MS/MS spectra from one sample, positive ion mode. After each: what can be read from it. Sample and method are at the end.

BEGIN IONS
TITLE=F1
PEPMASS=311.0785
92.050 63 C6H6N+ (*c1ccc(N)cc1)
99.057 32
108.045 399 C6H6NO+
109.048 44
126.067 38
141.053 55
154.061 133 C6H8N3O2+ (*Nc1cc(OC)nc(OC)n1)
155.067 83
156.010 443 C6H6NO2S+ (*S(=O)(=O)c1ccc(N)cc1)
156.076 999 C6H10N3O2+ (*Nc1cc(OC)nc(OC)n1)
157.044 41 C6H9N2OS+ (C6H6N2O3 lost)
157.077 94
173.056 86 C6H9N2O4+ (C6H6N2S lost)
218.020 120
230.077 52
245.101 144 C12H13N4O2+ (H2O2S lost)
246.101 36
311.077 255 C12H15N4O4S+ (precursor)
END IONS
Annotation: [M+H]+ of C12H14N4O4S, probably Sulfadimethoxine, COc1cc(NS(=O)(=O)c2ccc(N)cc2)nc(OC)n1. Class: Benzene and substituted derivatives. This scan alone may not settle the call. Estimated probability 0.73. RT = 282 s.
Chance of each structure for C12H14N4O4S [M+H]+: Sulfadimethoxine, COc1cc(NS(=O)(=O)c2ccc(N)cc2)nc(OC)n1 (0.73) | sulphamoprine, COc1cc(OC)nc(NS(=O)(=O)c2ccc(N)cc2)n1 (0.08) | Sulfadoxine, COc1ncnc(NS(=O)(=O)c2ccc(N)cc2)c1OC (0.05) | not listed (0.14)

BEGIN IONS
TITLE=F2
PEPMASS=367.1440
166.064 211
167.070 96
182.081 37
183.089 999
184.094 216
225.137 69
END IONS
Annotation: Tentative formulas, best first: C16H23N4O4S+ 0.12. RT = 427 s

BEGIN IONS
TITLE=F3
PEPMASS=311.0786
92.051 153 C6H6N+ (*c1ccc(N)cc1)
108.045 282 C6H6NO+
127.053 80 C10H7+ (C2H8N4O4S lost)
141.055 69 C7H9O3+ (C5H6N4OS lost)
142.051 47 C6H8NO3+ (C6H7N3OS lost)
154.059 168 C6H8N3O2+ (*Nc1cc(OC)nc(OC)n1)
155.066 64
156.009 306
156.076 999 C6H10N3O2+ (*Nc1cc(OC)nc(OC)n1)
157.077 50
173.057 115 C6H9N2O4+ (C6H6N2S lost)
174.056 69
218.021 111
230.079 82
245.100 138
311.078 138 C12H15N4O4S+ (precursor)
END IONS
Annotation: [M+H]+ of C12H14N4O4S, probably Sulfadimethoxine, COc1cc(NS(=O)(=O)c2ccc(N)cc2)nc(OC)n1. Class: Benzene and substituted derivatives. This scan alone may not settle the call. Estimated probability 0.73. RT = 285 s.
Chance of each structure for C12H14N4O4S [M+H]+: Sulfadimethoxine, COc1cc(NS(=O)(=O)c2ccc(N)cc2)nc(OC)n1 (0.73) | sulphamoprine, COc1cc(OC)nc(NS(=O)(=O)c2ccc(N)cc2)n1 (0.08) | Sulfadoxine, COc1ncnc(NS(=O)(=O)c2ccc(N)cc2)c1OC (0.05) | not listed (0.14)

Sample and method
Source given for the study: Homo sapiens
Acquired on: maXis
Run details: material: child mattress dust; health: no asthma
Dataset: Mattress Dust
Accession: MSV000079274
